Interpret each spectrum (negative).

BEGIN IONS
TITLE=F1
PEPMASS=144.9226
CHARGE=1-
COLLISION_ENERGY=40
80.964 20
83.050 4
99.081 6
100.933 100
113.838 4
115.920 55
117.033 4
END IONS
Likely inorganic or metal-containing ion. Retention time: 7.4 min.

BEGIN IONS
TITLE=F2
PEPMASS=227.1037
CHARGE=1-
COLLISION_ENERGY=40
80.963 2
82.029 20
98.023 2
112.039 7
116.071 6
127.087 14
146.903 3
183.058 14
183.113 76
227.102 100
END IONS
Neutral losses: CO2 to 183.113. Likely Pyroglutamylvaline, CC(C)C(NC(=O)C1CCC(=O)N1)C(=O)O or a close isomer (C10H16N2O4, [M-H]-). Class: Carboxylic acids and derivatives. Retention time: 7.3 min.
Possible structures for C10H16N2O4 [M-H]- (probability): Pyroglutamylvaline, CC(C)C(NC(=O)C1CCC(=O)N1)C(=O)O, p=0.76; 2-[(5-oxopyrrolidine-2-carbonyl)amino]pentanoic acid, CCCC(NC(=O)C1CCC(=O)N1)C(=O)O, p=0.04; not listed, p=0.20

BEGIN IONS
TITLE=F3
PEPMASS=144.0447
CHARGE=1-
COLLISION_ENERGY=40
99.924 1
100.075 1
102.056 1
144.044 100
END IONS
Best ion formula, uncertain: C9H6NO-. Retention time: 7.8 min.

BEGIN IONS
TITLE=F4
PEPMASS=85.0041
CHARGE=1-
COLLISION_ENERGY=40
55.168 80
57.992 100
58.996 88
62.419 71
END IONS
Neutral losses: HCN to 57.992. Likely formula C2H2N2O2 ([M-H]-, ion C2HN2O2-). Much of the strong signal is not assigned to this ion. Retention time: 7.2 min.

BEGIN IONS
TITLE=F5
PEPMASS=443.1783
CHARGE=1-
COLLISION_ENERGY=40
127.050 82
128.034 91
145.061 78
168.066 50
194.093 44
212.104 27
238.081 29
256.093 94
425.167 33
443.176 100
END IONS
Probably not a sample metabolite as such: magnesium adduct ion, MgC16H34NO9Cl-. Retention time: 7.4 min.

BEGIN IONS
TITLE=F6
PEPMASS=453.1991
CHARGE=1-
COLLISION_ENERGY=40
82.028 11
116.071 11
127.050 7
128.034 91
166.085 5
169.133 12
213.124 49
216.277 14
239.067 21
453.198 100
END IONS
Probably not a sample metabolite as such: magnesium adduct ion, MgC18H36NO8Cl-. Retention time: 7.5 min.
